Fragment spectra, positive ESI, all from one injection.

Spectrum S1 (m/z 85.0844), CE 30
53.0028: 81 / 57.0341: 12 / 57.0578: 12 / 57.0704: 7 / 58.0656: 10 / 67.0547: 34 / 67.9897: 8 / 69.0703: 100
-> Unknown. The spectrum may be mixed. Eluted at 3.8 min.

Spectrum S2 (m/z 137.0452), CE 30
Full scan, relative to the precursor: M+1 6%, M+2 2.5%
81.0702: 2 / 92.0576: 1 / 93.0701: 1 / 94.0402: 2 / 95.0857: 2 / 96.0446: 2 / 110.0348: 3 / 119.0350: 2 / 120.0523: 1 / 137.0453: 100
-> Precursor loses H2O to 119.0350, HCN to 110.0348, HNCO to 94.0402. [M+H]+ of C5H4N4O; a weak lead is Hypoxanthine, Oc1ncnc2nc[nH]c12 or something close to it. Eluted at 3.8 min.

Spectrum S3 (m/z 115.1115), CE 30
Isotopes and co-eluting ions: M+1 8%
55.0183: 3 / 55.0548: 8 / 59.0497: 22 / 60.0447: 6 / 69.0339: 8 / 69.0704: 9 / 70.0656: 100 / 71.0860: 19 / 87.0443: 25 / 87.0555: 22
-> Precursor loses C4H8 to 59.0497. By mass alone: 71.0860 C5H11+, 70.0656 C4H8N+. Often a marker: 70.0656 (proline immonium); isomers are possible. Eluted at 3.8 min.

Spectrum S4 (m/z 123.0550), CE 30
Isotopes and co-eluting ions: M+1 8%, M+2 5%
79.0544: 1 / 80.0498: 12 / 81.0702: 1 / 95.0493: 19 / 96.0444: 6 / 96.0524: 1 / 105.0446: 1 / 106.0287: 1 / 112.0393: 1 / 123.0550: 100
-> Precursor loses HCN to 96.0444, HNCO to 80.0498. Fragment formulas: 96.0444 C5H6NO+, 80.0498 C5H6N+. Composition C6H7N2O+; not identified further. Eluted at 3.8 min.

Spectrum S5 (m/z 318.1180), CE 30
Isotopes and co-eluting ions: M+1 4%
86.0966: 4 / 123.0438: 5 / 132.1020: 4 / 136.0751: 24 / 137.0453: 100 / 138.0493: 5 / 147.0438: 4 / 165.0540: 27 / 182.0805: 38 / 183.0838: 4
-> Ranked ion formulas (unconfirmed): C14H24NO3S2+ (score 0.68, explains 97%); C14H16N5O4+ (score 0.32, explains 90%). Top candidate: [M+H]+ of C14H23NO3S2. Under C14H24NO3S2+: fragment formulas: 182.0805 C9H12NO3+, 165.0540 C9H9O3+, 137.0453 C5H13S2+. Eluted at 3.8 min.

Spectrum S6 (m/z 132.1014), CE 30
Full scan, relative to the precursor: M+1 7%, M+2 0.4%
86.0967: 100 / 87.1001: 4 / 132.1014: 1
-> Precursor loses CH2O2 to 86.0967. [M+H]+ of C6H13NO2; a weak lead is Leucine, CC(C)CC(N)C(=O)O or something close to it. Likely class: Carboxylic acids and derivatives. Eluted at 3.8 min.
Structure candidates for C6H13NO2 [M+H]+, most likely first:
- Leucine, CC(C)CC(N)C(=O)O 0.56
- Isoleucine, CCC(C)C(N)C(=O)O 0.08
- not listed 0.36

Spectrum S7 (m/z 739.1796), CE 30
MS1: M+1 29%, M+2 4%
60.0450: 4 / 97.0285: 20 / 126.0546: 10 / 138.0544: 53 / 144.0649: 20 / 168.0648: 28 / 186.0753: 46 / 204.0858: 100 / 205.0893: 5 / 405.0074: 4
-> By mass alone: 144.0649 C6H10NO3+, 138.0544 C7H8NO2+, 97.0285 C5H5O2+. Eluted at 3.8 min.

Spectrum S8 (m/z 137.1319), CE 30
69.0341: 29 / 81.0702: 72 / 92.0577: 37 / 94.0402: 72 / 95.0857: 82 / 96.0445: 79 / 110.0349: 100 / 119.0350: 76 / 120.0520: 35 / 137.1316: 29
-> Precursor loses C3H6 to 95.0857, C4H8 to 81.0702. Tentative composition C10H17+. The spectrum may be mixed. Eluted at 3.8 min.

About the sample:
Sample origin: Homo sapiens
Time: 72 h pyruvate deprivation
Strain: RKO
Material: colorectal cancer cells
Method: positive mode, HSS T3 reversed phase
Treatment: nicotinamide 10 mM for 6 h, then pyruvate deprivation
Run details: genotype: wild-type
Title: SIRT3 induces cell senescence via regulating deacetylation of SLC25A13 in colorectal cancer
